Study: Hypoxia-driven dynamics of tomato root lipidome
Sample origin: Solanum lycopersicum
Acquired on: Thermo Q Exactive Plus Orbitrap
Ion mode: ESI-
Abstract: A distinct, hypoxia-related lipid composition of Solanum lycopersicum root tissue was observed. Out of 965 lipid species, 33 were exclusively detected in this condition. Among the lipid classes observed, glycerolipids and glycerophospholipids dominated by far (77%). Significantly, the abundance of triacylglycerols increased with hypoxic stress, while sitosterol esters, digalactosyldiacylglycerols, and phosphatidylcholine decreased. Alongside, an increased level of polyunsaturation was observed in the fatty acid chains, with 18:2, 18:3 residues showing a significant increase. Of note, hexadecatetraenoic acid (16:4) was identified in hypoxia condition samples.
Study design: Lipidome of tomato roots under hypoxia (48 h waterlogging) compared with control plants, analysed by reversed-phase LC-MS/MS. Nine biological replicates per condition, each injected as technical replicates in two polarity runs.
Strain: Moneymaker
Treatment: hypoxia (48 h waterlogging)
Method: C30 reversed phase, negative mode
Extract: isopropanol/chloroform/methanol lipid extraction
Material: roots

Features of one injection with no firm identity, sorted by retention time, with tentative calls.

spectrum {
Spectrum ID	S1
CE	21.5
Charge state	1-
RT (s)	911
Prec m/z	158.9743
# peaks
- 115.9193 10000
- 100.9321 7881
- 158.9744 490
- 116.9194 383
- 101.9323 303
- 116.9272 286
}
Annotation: Reads as inorganic or metal-containing ion. (p = 0.80)

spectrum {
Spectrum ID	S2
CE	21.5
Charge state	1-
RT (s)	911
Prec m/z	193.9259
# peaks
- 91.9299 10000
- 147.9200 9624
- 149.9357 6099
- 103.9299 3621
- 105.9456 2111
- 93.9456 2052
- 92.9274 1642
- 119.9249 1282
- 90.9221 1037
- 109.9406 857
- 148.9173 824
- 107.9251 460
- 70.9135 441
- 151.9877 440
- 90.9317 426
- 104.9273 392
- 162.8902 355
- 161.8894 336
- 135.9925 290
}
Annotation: Reads as inorganic or metal-containing ion. (p = 0.80)

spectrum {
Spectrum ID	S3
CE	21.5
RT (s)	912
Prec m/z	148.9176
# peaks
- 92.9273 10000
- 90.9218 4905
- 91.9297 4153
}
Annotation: Reads as inorganic or metal-containing ion. (p = 0.80)

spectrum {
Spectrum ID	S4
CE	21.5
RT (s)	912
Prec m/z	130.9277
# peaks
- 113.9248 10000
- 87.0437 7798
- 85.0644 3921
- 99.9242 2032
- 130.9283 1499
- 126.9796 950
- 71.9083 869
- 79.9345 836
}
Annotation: Reads as inorganic or metal-containing ion. (p = 0.80) The spectrum may be mixed.

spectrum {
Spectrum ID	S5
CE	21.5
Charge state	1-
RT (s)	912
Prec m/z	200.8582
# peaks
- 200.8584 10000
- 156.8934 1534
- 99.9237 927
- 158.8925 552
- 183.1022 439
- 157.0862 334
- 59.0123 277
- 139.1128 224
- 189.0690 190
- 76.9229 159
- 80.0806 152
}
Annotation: Reads as inorganic or metal-containing ion. (p = 0.80) The spectrum may be mixed.

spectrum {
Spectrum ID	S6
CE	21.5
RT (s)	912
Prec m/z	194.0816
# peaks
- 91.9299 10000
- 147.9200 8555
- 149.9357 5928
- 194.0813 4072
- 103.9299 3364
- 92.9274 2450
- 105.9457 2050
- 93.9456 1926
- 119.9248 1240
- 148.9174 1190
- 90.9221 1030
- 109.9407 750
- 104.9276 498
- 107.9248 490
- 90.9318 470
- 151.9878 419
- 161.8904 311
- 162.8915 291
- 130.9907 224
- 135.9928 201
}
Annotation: Reads as inorganic or metal-containing ion. (p = 0.80) The spectrum may be mixed.

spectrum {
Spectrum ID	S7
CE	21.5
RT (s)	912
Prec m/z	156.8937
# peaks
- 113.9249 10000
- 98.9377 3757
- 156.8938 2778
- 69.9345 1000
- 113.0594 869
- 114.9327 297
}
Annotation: Reads as inorganic or metal-containing ion. (p = 0.80) The spectrum may be mixed.

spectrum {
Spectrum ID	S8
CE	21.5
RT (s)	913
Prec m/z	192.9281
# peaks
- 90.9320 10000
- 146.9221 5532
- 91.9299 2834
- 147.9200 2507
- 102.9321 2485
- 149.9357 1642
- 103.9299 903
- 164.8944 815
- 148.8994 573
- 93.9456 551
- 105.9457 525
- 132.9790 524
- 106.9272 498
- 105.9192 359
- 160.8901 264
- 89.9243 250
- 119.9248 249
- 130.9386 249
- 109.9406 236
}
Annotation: Reads as inorganic or metal-containing ion. (p = 0.80)

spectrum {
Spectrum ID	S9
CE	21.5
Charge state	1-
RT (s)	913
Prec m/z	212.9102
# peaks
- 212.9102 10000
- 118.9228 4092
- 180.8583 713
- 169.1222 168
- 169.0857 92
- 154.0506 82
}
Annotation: Reads as inorganic or metal-containing ion. (p = 0.80)

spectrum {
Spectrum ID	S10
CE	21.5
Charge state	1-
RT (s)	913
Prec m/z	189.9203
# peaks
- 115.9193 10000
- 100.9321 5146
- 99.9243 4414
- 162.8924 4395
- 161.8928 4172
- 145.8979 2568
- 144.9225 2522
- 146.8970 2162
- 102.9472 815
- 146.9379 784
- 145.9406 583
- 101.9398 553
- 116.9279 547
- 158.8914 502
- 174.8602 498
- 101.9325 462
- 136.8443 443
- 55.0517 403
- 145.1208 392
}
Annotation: Reads as inorganic or metal-containing ion. (p = 0.80)

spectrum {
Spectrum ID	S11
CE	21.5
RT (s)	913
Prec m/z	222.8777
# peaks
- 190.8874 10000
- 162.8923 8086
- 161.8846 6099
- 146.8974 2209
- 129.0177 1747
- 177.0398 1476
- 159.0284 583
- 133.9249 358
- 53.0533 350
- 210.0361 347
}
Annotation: Reads as inorganic or metal-containing ion. (p = 0.80)

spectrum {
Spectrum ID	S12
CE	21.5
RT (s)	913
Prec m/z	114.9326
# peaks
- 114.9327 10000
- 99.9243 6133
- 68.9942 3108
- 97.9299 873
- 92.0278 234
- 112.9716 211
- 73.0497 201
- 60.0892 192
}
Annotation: Reads as inorganic or metal-containing ion. This scan alone may not settle the call. (p = 0.78)

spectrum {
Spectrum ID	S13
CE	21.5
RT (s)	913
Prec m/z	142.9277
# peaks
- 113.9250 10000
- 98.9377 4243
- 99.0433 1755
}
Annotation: Reads as inorganic or metal-containing ion. (p = 0.80) The spectrum may be mixed.

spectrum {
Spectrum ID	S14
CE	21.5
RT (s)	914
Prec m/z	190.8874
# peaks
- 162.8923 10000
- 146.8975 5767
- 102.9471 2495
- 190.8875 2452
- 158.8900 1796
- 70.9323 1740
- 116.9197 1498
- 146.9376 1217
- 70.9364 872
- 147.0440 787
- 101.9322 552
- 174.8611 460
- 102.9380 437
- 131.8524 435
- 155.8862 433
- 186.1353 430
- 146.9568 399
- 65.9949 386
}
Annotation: Reads as inorganic or metal-containing ion. (p = 0.80) The spectrum may be mixed.

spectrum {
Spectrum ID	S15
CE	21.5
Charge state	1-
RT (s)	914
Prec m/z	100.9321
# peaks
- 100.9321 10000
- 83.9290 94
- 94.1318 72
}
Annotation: Reads as inorganic or metal-containing ion. This scan alone may not settle the call. (p = 0.78)
